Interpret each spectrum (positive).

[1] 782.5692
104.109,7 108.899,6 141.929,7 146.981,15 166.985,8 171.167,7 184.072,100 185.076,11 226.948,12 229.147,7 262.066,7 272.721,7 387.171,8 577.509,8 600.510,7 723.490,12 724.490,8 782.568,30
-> Likely the lipid PC 36:4 (C44H80NO8P, [M+H]+). Estimated probability 0.74. Observed at 3.3 min.
Peak formulas, by exact mass: 782.568 = C44H81NO8P+ (precursor); 724.490 = C40H71NO8P+ (loss of C4H10); 387.171 = C22H28O4P+

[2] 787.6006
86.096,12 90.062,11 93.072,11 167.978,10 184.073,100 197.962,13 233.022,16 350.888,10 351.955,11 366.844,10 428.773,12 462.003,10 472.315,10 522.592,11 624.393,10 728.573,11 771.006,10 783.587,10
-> Tentative composition C44H85NO8P+. The selected precursor is its M+1 isotope peak. Estimated probability 0.55. Observed at 3.4 min.

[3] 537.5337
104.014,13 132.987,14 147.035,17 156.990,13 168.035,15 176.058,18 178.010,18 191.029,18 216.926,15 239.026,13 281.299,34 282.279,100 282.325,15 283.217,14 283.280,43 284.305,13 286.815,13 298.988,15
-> Tentative composition C34H69N2O2+. This scan alone may not settle the call. Some main peaks are unassigned, so the spectrum may be mixed. Observed at 3.4 min.

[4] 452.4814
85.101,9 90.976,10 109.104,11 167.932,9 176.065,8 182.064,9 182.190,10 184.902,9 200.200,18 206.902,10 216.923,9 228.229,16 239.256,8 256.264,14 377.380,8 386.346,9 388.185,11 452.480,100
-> Tentative composition C30H62NO+. Observed at 3.5 min.

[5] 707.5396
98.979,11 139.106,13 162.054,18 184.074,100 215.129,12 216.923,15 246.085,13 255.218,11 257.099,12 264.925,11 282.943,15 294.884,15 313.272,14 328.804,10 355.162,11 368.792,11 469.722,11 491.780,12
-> Tentative composition C38H77NO8P+. The selected precursor is its M+1 isotope peak. Observed at 3.8 min.

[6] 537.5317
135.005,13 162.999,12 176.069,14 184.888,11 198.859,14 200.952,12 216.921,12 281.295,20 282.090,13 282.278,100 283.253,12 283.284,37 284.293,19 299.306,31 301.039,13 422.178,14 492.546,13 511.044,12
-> Tentative composition C34H69N2O2+. This scan alone may not settle the call. Some main peaks are unassigned, so the spectrum may be mixed. Observed at 4.0 min.

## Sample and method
Instrument: maXis
Method: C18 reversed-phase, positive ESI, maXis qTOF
Run type: blank
Dataset: Cross Sectional CF Sputum Samples
Tags: cystic fibrosis, sputum
